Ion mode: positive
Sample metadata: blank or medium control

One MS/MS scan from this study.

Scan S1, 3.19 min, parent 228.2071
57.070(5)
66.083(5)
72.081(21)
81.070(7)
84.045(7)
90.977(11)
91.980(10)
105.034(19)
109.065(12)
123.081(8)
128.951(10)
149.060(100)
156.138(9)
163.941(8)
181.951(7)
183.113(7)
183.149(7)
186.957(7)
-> Best ion formula, uncertain: C12H26N3O+. The call may need more than this one scan.
